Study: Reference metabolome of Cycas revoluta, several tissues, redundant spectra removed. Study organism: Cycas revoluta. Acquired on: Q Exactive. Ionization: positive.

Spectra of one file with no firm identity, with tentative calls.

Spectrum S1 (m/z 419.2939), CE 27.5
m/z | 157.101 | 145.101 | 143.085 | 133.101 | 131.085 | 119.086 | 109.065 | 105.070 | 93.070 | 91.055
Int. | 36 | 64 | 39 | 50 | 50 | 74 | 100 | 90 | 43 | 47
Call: Tentative composition C29H39O2+. Confidence 0.64.
Peak assignments: 91.055: C7H7+; 93.070: C7H9+; 105.070: C8H9+; 109.065: C7H9O+; 119.086: C9H11+; 131.085: C10H11+; 133.101: C10H13+; 143.085: C11H11+; 145.101: C11H13+; 157.101: C12H13+

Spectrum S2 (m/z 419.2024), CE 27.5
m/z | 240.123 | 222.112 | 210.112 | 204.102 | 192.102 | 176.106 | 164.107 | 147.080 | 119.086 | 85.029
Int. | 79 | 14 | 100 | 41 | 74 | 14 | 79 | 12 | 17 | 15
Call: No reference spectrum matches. Tentative formulas, best first: C18H31N2O9+ (score 0.69, explains 96%). Under C18H31N2O9+: assigned ions: 240.123 C12H18NO4+, 222.112 C12H16NO3+, 210.112 C11H16NO3+, 204.102 C12H14NO2+, 192.102 C11H14NO2+, 176.106 C11H14NO+, 164.107 C10H14NO+, 147.080 C10H11O+, 119.086 C9H11+, 85.029 C4H5O2+.

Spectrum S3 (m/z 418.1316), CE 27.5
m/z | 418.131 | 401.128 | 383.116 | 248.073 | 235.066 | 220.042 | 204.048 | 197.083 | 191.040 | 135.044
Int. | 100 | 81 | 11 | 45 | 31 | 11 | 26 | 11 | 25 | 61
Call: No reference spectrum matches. Tentative formulas, best first: C21H24NO6S+ (score 0.86, explains 96%). Top candidate: [M+H]+ of C21H23NO6S. Under C21H24NO6S+: fragments: 248.073 C13H14NO2S+, 220.042 C11H10NO2S+, 204.048 C11H10NOS+, 135.044 C8H7O2+.

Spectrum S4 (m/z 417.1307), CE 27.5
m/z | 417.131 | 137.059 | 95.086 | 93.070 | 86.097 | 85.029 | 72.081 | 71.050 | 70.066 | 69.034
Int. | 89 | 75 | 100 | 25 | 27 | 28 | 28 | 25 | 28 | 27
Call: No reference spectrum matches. No confident formula. By mass alone: 95.086 C7H11+, 93.070 C7H9+, 86.097 C5H12N+, 85.029 C4H5O2+, 72.081 C4H10N+, 70.066 C4H8N+, 69.034 C4H5O+.

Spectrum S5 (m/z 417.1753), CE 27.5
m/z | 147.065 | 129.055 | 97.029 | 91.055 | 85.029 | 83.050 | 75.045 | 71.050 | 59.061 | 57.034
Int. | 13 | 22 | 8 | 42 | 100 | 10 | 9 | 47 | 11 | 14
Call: [M+H]+ of C19H28O10; a weak lead is CC1OC(OC2C(OCc3ccccc3)OC(CO)C(O)C2O)C(O)C(O)C1O or something close to it. Likely class: Organooxygen compounds. Confidence 0.51.
Peak assignments: 57.034: C3H5O+; 71.050: C4H7O+; 75.045: C3H7O2+; 83.050: C5H7O+; 85.029: C4H5O2+; 91.055: C7H7+; 97.029: C5H5O2+; 129.055: C6H9O3+; 147.065: C6H11O4+

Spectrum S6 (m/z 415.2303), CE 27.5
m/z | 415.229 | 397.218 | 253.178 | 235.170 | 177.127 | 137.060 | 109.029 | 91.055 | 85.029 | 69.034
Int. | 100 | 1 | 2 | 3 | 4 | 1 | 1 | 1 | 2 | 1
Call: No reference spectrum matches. No confident formula. Losses from the precursor: C6H10O5 to 253.178. By mass alone: 109.029 C6H5O2+, 91.055 C7H7+, 85.029 C4H5O2+, 69.034 C4H5O+.

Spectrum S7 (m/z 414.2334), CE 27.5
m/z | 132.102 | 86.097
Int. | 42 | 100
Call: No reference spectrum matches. Tentative formulas, best first: C17H36NO10+ (score 0.77, explains 95%). By mass alone: 132.102 C6H14NO2+, 86.097 C5H12N+.

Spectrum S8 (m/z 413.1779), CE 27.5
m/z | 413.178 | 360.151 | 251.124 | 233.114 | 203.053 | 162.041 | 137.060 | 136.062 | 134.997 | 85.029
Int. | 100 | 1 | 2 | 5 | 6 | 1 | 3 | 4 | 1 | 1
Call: Tentative composition C18H30NaO9+. Confidence 0.73.
Peak assignments: 85.029: C4H5O2+; 137.060: C8H9O2+; 203.053: C6H12NaO6+; 233.114: C12H18NaO3+ (C6H12O6 lost); 413.178: C18H30NaO9+ (precursor)
